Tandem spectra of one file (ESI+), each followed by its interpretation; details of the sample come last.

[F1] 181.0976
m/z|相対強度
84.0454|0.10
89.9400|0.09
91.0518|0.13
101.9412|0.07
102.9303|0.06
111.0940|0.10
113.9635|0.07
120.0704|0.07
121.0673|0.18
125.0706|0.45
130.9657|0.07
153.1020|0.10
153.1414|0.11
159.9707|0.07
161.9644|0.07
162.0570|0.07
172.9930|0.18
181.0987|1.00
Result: The ion is C9H13N2O2+. A better scan would help confirm this. Elutes at 2.0 min.

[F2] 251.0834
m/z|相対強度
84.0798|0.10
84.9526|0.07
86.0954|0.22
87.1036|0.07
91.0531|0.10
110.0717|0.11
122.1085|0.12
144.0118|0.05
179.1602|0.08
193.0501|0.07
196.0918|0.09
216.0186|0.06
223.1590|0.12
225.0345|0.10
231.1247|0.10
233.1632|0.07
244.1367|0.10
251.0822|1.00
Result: The ion is C10H16N2NaO2S+. This ion alone may not settle the call. Elutes at 2.0 min.

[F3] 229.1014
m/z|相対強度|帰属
84.0449|0.05|C4H6NO+
104.0515|0.05|C4H10NS+
125.0708|0.40|C6H9N2O+
153.1024|0.11|C8H13N2O+ loss of C2H4OS
181.0977|1.00|C9H13N2O2+ loss of CH4S
182.1021|0.05|
229.1016|0.30|C10H17N2O2S+ (precursor)
Result: Tentatively cyclo(methionylpropyl), CSCCC1NC(=O)C2CCCN2C1=O or a related isomer (C10H16N2O2S, [M+H]+). Elutes at 2.0 min.
Candidates for C10H16N2O2S [M+H]+, with the chance of each: cyclo(methionylpropyl), CSCCC1NC(=O)C2CCCN2C1=O: 0.60; none of these: 0.40

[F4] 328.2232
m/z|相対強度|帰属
84.0805|0.04|C5H10N+
86.0962|0.46|C5H12N+
110.0712|0.08|C5H8N3+
116.0701|0.91|C5H10NO2+
129.0966|0.04|
151.1084|0.04|
177.1137|0.04|
185.1651|1.00|C10H21N2O+
186.1688|0.09|
211.1057|0.04|C10H15N2O3+
213.1608|0.56|C11H21N2O2+
229.1556|0.06|C11H21N2O3+ loss of C5H9NO
235.1382|0.04|
259.0685|0.04|
295.1217|0.04|
303.0662|0.13|
304.0680|0.04|
305.0968|0.08|
Result: Tentatively Ile-Val-Pro, CCC(C)C(N)C(=O)NC(C(=O)N1CCCC1C(=O)O)C(C)C or a related isomer (C16H29N3O4, [M+H]+). Likely class: Carboxylic acids and derivatives. Elutes at 2.1 min.
Candidates for C16H29N3O4 [M+H]+, with the chance of each: Val-Leu-Pro, CC(C)CC(NC(=O)C(N)C(C)C)C(=O)N1CCCC1C(=O)O: 0.29; Val-Ile-Pro, CCC(C)C(NC(=O)C(N)C(C)C)C(=O)N1CCCC1C(=O)O: 0.14; Ile-Val-Pro, CCC(C)C(N)C(=O)NC(C(=O)N1CCCC1C(=O)O)C(C)C: 0.06; Leu-Val-Pro, CC(C)CC(N)C(=O)NC(C(=O)N1CCCC1C(=O)O)C(C)C: 0.05; none of these: 0.46

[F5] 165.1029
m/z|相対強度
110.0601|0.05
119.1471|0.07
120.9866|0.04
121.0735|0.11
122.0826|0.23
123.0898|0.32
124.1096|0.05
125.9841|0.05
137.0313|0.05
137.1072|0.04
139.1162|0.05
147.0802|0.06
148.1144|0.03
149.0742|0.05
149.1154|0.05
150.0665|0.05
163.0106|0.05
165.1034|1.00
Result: The ion is C9H13N2O+. A better scan would help confirm this. Elutes at 2.0 min.

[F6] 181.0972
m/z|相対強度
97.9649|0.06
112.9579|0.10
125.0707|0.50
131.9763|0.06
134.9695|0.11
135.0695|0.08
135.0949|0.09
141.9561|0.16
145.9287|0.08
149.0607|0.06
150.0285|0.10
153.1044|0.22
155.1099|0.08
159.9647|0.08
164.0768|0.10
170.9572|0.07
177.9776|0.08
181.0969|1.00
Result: The ion is C9H13N2O2+. A better scan would help confirm this. Elutes at 2.0 min.

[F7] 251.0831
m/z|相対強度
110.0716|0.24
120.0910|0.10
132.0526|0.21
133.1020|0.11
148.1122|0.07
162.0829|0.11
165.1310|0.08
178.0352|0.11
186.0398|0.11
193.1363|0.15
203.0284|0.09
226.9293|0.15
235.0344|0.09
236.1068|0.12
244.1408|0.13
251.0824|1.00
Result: The ion is C10H16N2NaO2S+. This ion alone may not settle the call. Elutes at 2.0 min.

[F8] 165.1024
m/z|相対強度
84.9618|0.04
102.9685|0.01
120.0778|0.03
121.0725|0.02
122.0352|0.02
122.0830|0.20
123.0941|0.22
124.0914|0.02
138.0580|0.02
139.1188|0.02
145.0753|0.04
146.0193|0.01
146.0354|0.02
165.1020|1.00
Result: The ion is C9H13N2O+. A better scan would help confirm this. Elutes at 2.1 min.

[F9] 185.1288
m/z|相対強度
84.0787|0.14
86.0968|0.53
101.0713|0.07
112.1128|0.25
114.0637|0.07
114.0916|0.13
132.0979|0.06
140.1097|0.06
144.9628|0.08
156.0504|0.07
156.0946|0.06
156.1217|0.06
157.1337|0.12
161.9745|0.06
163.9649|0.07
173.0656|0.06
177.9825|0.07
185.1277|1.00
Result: The ion is C9H17N2O2+. Elutes at 2.0 min.

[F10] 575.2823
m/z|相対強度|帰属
84.0453|0.14|C4H6NO+
103.0538|0.09|C8H7+
120.0800|0.31|C8H10N+
129.1022|0.12|C6H13N2O+
154.0886|0.11|
216.0974|0.20|C8H14N3O4+
217.0797|0.17|
217.1341|0.46|C13H17N2O+
226.1184|0.20|C10H16N3O3+
245.1290|0.53|C14H17N2O2+
314.1332|0.14|C13H20N3O6+
331.1588|0.68|
332.1654|0.12|C22H22NO2+
428.2119|0.50|C18H30N5O7+
470.2339|0.10|
471.2430|0.10|
573.2883|0.09|
575.2861|1.00|C27H39N6O8+ (precursor)
Result: [M+H]+ of C27H38N6O8; probably NC(=O)CCC(NC(=O)C1CCCN1C(=O)C1CCCN1C(=O)C(N)Cc1ccccc1)C(=O)NC(CO)C(=O)O or a near isomer. Likely class: Polypeptides. Elutes at 2.1 min.
Candidates for C27H38N6O8 [M+H]+, with the chance of each: NC(=O)CCC(NC(=O)C1CCCN1C(=O)C1CCCN1C(=O)C(N)Cc1ccccc1)C(=O)NC(CO)C(=O)O: 0.72; none of these: 0.28

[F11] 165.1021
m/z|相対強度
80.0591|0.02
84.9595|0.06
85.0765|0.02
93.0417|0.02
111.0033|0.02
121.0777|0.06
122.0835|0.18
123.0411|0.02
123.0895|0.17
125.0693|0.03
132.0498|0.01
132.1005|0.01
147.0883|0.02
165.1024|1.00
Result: The ion is C9H13N2O+. A better scan would help confirm this. Elutes at 2.1 min.

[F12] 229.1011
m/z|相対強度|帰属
125.0709|0.24|C6H9N2O+
153.1035|0.10|C8H13N2O+ loss of C2H4OS
181.0977|1.00|C9H13N2O2+ loss of CH4S
182.1015|0.07|
229.1009|0.42|C10H17N2O2S+ (precursor)
Result: Tentatively cyclo(methionylpropyl), CSCCC1NC(=O)C2CCCN2C1=O or a related isomer (C10H16N2O2S, [M+H]+). Elutes at 2.0 min.
Candidates for C10H16N2O2S [M+H]+, with the chance of each: cyclo(methionylpropyl), CSCCC1NC(=O)C2CCCN2C1=O: 0.60; none of these: 0.40

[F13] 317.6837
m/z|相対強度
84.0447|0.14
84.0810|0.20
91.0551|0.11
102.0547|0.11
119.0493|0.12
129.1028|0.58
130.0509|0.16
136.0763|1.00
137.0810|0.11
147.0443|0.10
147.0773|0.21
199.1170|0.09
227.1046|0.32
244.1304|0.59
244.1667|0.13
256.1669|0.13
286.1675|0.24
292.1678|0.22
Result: Small ions: 102.0547 C4H8NO2+, 84.0810 C5H10N+, 84.0447 C4H6NO+. Elutes at 2.0 min.

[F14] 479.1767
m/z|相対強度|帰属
136.0743|0.04|
183.1492|0.14|C10H19N2O+
211.1444|0.08|
251.0827|1.00|
252.0856|0.11|
253.0770|0.05|
269.1102|0.04|
284.1597|0.04|
Result: Tentative composition C20H32N4NaO4S2+. This ion alone may not settle the call. Elutes at 2.0 min.

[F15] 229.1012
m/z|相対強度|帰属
125.0709|0.53|C6H9N2O+
153.0677|0.03|
153.1028|0.18|C8H13N2O+ loss of C2H4OS
181.0977|1.00|C9H13N2O2+ loss of CH4S
182.1018|0.08|
229.1006|0.45|C10H17N2O2S+ (precursor)
Result: Tentatively cyclo(methionylpropyl), CSCCC1NC(=O)C2CCCN2C1=O or a related isomer (C10H16N2O2S, [M+H]+). Elutes at 2.0 min.
Candidates for C10H16N2O2S [M+H]+, with the chance of each: cyclo(methionylpropyl), CSCCC1NC(=O)C2CCCN2C1=O: 0.60; none of these: 0.40

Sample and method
Organism listed for the study: Escherichia coli
MS platform: maXis 4G
Sample: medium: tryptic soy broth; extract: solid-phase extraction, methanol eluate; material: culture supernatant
Data set: AMG Bloom Attack
Keywords: bacteria, cultures, bloom
Accession: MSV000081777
